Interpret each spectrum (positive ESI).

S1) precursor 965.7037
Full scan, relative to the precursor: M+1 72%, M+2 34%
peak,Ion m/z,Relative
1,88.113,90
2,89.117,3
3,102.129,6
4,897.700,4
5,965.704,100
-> The ion is C61H98KO6+. Another ion of the same compound would help confirm this. Eluted at 15.8 min. CE 25.

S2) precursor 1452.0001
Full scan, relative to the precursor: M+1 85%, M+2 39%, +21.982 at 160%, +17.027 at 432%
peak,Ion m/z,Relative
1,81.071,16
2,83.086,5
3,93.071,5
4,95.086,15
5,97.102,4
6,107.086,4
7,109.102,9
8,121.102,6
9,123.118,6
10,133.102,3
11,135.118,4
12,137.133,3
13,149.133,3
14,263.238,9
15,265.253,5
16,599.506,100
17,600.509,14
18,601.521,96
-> The ion is C81H145O17P2+. Much of the strong signal is not assigned to this ion. Eluted at 15.8 min. CE 25.

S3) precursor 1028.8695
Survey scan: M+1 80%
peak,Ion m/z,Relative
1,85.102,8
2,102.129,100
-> Ion formula probably C67H114NO6+. This scan alone may not settle the call. Eluted at 15.8 min. CE 25.

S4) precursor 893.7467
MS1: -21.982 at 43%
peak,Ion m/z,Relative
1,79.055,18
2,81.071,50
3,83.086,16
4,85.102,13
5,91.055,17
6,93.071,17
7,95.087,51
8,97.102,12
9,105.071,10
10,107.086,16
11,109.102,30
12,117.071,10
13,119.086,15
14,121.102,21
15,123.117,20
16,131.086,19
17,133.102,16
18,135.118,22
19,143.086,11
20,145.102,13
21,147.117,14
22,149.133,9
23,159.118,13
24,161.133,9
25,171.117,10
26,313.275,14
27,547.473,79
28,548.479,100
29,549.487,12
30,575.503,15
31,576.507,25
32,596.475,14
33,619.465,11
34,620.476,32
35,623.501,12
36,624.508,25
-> The ion is C57H98NO6+. Class: Glycerolipids. The selected precursor is its M+1 isotope peak. Eluted at 15.9 min. CE 25.

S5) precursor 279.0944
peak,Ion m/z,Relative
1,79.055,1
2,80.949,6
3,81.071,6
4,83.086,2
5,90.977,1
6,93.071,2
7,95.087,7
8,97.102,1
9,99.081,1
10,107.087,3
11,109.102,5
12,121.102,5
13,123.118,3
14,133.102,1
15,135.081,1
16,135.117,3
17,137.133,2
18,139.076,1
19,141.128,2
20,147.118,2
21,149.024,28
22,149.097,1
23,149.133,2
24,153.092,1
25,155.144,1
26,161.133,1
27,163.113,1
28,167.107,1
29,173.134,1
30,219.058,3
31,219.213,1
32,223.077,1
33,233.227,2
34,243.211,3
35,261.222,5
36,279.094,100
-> Ion formula probably C18H16OP+. This scan alone may not settle the call. The spectrum may be mixed. Eluted at 15.9 min. CE 25.

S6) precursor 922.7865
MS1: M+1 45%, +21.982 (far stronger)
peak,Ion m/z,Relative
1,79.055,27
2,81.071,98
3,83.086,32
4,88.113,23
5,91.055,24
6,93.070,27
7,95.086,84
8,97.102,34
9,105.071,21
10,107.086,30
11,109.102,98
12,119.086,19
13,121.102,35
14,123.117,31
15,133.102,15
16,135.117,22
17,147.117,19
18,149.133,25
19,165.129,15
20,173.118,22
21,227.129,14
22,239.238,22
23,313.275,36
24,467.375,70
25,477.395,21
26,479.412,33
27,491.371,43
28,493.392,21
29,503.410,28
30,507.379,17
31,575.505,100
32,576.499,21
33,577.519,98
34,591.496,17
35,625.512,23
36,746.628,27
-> The ion is C59H104NO6+. This scan alone may not settle the call. Eluted at 15.9 min. CE 25.

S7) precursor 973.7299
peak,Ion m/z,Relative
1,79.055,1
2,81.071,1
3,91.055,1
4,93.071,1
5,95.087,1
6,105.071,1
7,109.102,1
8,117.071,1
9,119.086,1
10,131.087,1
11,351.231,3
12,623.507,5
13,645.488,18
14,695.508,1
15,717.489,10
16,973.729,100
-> The ion is C63H98NaO6+. The spectrum may be mixed. Eluted at 15.9 min. CE 25.

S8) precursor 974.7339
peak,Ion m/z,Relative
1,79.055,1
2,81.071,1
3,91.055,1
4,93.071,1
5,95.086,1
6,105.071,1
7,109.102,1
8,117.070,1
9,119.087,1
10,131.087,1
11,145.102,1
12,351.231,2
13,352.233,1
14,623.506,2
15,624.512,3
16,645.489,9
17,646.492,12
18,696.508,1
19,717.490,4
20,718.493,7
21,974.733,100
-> Ion formula probably C63H98NaO6+. Class: Glycerolipids. The selected precursor is its M+1 isotope peak. The spectrum may be mixed. Eluted at 15.9 min. CE 25.

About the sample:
Source: Mus musculus
MS platform: Thermo Q Exactive Plus Orbitrap
Treatment: normal diet
Method: positive mode, reversed phase C18
Genotype: LBP overexpression knock-in (LBP KI/KI)
Time: 16 weeks
Material: liver
Sample: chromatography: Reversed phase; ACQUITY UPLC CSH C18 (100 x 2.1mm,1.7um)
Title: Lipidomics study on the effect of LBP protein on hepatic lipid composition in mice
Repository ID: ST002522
